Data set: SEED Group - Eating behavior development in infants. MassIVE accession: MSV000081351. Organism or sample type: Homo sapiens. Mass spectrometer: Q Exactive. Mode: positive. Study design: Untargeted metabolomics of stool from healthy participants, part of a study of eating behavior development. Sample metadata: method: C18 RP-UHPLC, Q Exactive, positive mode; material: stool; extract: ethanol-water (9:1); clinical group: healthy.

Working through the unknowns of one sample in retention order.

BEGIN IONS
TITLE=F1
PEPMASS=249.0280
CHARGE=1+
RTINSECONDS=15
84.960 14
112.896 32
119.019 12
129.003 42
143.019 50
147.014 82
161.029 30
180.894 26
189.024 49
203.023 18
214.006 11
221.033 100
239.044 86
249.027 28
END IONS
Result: Losses from the precursor: CO to 221.033, CH2O2 to 203.023. Formula: undetermined. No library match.

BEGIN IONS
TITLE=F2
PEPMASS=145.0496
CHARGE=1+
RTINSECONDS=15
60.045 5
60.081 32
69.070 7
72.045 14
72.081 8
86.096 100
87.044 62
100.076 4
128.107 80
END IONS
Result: Small ions: 87.044 C4H7O2+, 72.045 C3H6NO+, 69.070 C5H9+. Formula: undetermined. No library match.

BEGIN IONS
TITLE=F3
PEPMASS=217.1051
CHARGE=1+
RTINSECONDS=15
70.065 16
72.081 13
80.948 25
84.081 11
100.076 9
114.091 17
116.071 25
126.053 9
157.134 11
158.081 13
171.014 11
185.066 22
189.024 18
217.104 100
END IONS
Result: Reads as inorganic or metal-containing ion. This scan alone may not settle the call. Estimated probability 0.78.

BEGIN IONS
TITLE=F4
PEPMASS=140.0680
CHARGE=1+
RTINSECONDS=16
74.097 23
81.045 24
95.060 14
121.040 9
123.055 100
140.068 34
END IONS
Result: Small ions: 95.060 C5H7N2+, 81.045 C4H5N2+. Formula: undetermined. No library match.

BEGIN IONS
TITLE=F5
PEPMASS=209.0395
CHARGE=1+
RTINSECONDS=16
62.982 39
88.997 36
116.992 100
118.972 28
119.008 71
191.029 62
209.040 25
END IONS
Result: Losses from the precursor: H2O to 191.029, C6H10O4 to 62.982. Tentative formulas, best first: C7H14O3PS+ (59% of fragment height). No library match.

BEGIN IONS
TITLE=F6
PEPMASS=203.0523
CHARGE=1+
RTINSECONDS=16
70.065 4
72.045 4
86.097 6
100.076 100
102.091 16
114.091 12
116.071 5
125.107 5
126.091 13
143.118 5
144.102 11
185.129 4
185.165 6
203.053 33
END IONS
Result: Best ion formula, uncertain: C6H12NaO6+. Some main peaks are unassigned, so the spectrum may be mixed.

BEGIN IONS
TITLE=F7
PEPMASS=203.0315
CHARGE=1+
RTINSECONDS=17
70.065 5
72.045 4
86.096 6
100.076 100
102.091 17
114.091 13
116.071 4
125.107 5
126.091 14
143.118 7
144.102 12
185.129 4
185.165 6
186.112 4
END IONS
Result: Best ion formula, uncertain: C6H12KO5+. Another ion of the same compound would help confirm this. Some main peaks are unassigned, so the spectrum may be mixed.

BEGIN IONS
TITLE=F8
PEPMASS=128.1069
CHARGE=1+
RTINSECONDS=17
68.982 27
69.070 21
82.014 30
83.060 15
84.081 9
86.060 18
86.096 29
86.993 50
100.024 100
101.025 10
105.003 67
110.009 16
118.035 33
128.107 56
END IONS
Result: Best ion formula, uncertain: C7H14NO+. Some main peaks are unassigned, so the spectrum may be mixed.

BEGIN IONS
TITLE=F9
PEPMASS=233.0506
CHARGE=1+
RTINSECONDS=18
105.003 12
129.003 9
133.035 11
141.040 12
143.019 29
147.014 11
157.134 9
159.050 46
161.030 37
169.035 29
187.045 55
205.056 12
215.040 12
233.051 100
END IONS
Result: Losses from the precursor: CO to 205.056, CH2O2 to 187.045, CH2O2 + H2O to 169.035, C2H2O3 to 159.050. Formula: undetermined. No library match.

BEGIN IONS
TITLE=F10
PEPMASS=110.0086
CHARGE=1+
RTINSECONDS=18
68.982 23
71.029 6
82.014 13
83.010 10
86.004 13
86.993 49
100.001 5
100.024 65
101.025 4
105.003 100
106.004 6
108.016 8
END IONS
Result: Reads as magnesium adduct ion (MgC3H4NO2+). Estimated probability 0.96.

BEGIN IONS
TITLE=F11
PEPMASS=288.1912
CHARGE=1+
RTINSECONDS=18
100.076 100 C5H10NO+
158.081 12 C7H12NO3+
171.149 19 C9H19N2O+
172.097 5 C8H14NO3+
288.191 62 C13H26N3O4+ precursor
END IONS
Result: Likely N1-acetyl,N8-succinylspermidine, CC(=O)NCCCNCCCCNC(=O)CCC(=O)O (C13H25N3O4, [M+H]+). Estimated probability 0.73.
Ranked candidates for C13H25N3O4 [M+H]+: N1-acetyl,N8-succinylspermidine, CC(=O)NCCCNCCCCNC(=O)CCC(=O)O: 0.73; N1-succinyl,N8-acetylspermidine, CC(=O)NCCCCNCCCNC(=O)CCC(=O)O: 0.06; none of these: 0.21

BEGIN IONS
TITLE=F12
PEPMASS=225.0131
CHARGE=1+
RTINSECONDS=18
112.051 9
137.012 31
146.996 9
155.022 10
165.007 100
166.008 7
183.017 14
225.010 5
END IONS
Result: Best ion formula, uncertain: C4H11NaO7P+. This scan alone may not settle the call. Some main peaks are unassigned, so the spectrum may be mixed.

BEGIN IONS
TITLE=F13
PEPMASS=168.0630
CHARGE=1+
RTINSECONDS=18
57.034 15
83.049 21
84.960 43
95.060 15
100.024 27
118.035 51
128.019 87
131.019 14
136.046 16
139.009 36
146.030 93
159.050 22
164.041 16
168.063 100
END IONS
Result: Best ion formula, uncertain: C6H11NNaO3+. This scan alone may not settle the call. Some main peaks are unassigned, so the spectrum may be mixed.

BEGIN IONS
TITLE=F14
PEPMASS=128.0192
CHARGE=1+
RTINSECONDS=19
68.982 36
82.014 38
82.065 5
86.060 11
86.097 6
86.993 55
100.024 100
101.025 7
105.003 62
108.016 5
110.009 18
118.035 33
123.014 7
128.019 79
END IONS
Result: Reads as magnesium adduct ion (MgC3H6NO3+). Estimated probability 0.73.

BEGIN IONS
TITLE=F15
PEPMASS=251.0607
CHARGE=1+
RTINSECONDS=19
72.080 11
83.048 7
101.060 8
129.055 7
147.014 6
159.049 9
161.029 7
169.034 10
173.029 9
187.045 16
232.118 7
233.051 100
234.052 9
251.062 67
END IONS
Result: Losses from the precursor: H2O to 233.051, CH2O2 + H2O to 187.045. Formula: undetermined. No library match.

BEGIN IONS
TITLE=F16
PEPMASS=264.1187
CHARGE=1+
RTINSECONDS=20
90.055 11 C3H8NO2+
114.091 5 C6H12NO+
122.071 9 C6H8N3+
132.077 100 C4H10N3O2+
175.027 4
193.038 8
209.128 8
264.119 50 C9H18N3O6+ precursor
END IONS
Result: Tentatively Creatine riboside, CN(CC(=O)O)C(N)=NC1OC(CO)C(O)C1O (C9H17N3O6, [M+H]+). Likely class: Carboxylic acids and derivatives. Estimated probability 0.67.
Ranked candidates for C9H17N3O6 [M+H]+: Creatine riboside, CN(CC(=O)O)C(N)=NC1OC(CO)C(O)C1O: 0.67; none of these: 0.33

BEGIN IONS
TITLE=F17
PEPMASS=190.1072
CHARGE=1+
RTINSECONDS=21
55.055 12 C4H7+
70.065 21 C4H8N+
84.045 11 C4H6NO+
84.081 25 C5H10N+
90.055 12 C3H8NO2+
101.060 38 C5H9O2+ loss of C3H7NO2
112.076 40 C6H10NO+ loss of C2H6O3
114.091 16 C6H12NO+ loss of C2H4O3
126.091 100 C7H12NO+ loss of CH2O2 + H2O
130.050 33 C5H8NO3+ loss of C3H8O
144.102 30 C7H14NO2+ loss of CH2O2
167.004 15
172.097 14 C8H14NO3+ loss of H2O
190.107 25 C8H16NO4+ precursor
END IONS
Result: The ion is C8H16NO4+. This scan alone may not settle the call. Estimated probability 0.98.

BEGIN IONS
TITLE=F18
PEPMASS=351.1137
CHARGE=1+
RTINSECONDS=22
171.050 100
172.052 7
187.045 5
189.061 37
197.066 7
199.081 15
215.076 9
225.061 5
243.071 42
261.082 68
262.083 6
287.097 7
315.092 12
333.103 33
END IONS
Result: Losses from the precursor: H2O to 333.103, 2 H2O to 315.092, C6H10O5 to 189.061, C6H12O6 to 171.050. Formula: undetermined. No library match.

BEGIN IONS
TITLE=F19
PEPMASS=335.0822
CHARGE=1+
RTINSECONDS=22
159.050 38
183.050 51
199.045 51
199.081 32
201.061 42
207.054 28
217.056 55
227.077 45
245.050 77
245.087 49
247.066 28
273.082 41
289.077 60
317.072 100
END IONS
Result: Losses from the precursor: H2O to 317.072, CH2O2 to 289.077, C6H8O6 to 159.050. Formula: undetermined. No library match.

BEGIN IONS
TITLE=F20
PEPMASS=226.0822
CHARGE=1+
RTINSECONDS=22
70.065 8 C4H8N+
87.044 8 C4H7O2+
103.039 9 C4H7O3+
112.051 100 C4H6N3O+
112.076 5 C6H10NO+
114.091 7 C6H12NO+
116.071 5 C5H10NO2+
163.097 9
165.007 9
184.028 6
186.061 6
190.061 6 C9H8N3O2+ loss of 2 H2O
202.039 11
209.128 10
END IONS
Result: Best ion formula, uncertain: C9H12N3O4+. Estimated probability 0.83.
Ranked candidates for C9H11N3O4 [M+H]+: Nc1ccn(C2OC3COC2C3O)c(=O)n1: 0.09; 3'-deoxy-3',4'-didehydro-cytidine, Nc1ccn(C2OC(CO)=CC2O)c(=O)n1: 0.04; none of these: 0.87

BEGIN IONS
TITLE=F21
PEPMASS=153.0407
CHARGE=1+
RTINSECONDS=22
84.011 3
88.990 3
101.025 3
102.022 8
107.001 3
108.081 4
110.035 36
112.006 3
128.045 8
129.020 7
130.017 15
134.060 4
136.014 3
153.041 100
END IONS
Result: Ion C5H5N4O2+, likely [M+H]+ of C5H4N4O2; structure open.

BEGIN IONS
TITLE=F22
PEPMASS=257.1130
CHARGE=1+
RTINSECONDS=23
82.065 6 C5H8N+
97.028 2 C5H5O2+
108.044 26 C6H6NO+
114.091 2 C6H12NO+
125.071 39 C6H9N2O+
126.078 2
144.051 3
149.023 7 C8H5O3+
162.061 2
186.061 7
204.072 2
240.087 44 C11H14NO5+ loss of NH3
241.090 2
257.113 100 C11H17N2O5+ precursor
END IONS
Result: Tentatively 1-(beta-Ribofuranosyl)-1,4-dihydronicotinamide, NC(=O)C1=CN(C2OC(CO)C(O)C2O)C=CC1 (C11H16N2O5, [M+H]+). Estimated probability 0.56.
Ranked candidates for C11H16N2O5 [M+H]+: 1-(beta-Ribofuranosyl)-1,4-dihydronicotinamide, NC(=O)C1=CN(C2OC(CO)C(O)C2O)C=CC1: 0.56; NC(=O)C1=CN(C2(O)COC(CO)C2O)C=CC1: 0.03; none of these: 0.41

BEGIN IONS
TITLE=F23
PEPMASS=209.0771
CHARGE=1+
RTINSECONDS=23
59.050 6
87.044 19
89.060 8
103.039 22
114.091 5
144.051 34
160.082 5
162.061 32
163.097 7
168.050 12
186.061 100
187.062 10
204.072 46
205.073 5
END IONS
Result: Small ions: 103.039 C4H7O3+, 89.060 C4H9O2+, 87.044 C4H7O2+, 59.050 C3H7O+. Formula: undetermined. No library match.

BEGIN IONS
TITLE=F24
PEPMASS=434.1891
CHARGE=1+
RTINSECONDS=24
70.065 6 C4H8N+
72.081 17 C4H10N+
112.039 5 C5H6NO2+
112.112 5 C7H14N+
127.087 16 C6H11N2O+
169.097 39 C8H13N2O2+
201.069 24
235.057 5
240.170 5 C12H22N3O2+
257.197 5 C12H25N4O2+
306.130 6 C12H24N3O2S2+
323.157 13 C12H27N4O2S2+
416.179 7 C17H30N5O3S2+ loss of H2O
434.189 100 C17H32N5O4S2+ precursor
END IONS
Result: Ion C17H32N5O4S2+, likely [M+H]+ of C17H31N5O4S2; structure open. Likely class: Carboxylic acids and derivatives. Estimated probability 0.87.

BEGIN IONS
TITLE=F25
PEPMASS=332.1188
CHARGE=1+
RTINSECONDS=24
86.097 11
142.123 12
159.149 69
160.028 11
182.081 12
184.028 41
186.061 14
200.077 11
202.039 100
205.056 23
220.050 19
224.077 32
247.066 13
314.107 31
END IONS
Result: Losses from the precursor: C5H8O4 to 200.077, C6H10O4 to 186.061. Small ions: 86.097 C5H12N+. Tentative formulas, best first: C14H23ClN3O2S+ (71% of fragment height). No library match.

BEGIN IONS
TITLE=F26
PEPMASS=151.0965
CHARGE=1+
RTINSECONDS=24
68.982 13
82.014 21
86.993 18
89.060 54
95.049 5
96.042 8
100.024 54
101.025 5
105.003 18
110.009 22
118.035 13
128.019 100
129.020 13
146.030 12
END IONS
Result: The ion is C6H15O4+. Some main peaks are unassigned, so the spectrum may be mixed.

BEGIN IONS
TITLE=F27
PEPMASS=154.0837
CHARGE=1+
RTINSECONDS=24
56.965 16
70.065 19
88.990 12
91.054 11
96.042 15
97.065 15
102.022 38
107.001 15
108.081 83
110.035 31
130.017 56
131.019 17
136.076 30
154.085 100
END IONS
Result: The ion is C6H13NNaO2+. Another ion of the same compound would help confirm this.

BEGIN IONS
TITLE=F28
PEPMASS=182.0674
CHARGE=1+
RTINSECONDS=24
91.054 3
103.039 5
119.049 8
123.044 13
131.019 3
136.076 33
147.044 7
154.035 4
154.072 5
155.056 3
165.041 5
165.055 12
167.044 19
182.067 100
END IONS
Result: Ion C6H8N5O2+, likely [M+H]+ of C6H7N5O2; structure open.

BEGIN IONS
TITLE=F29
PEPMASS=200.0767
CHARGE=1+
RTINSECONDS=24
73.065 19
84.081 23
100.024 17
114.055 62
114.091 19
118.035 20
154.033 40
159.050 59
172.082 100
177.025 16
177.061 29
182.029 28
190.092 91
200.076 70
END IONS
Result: Losses from the precursor: CO to 172.082. Formula: undetermined. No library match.
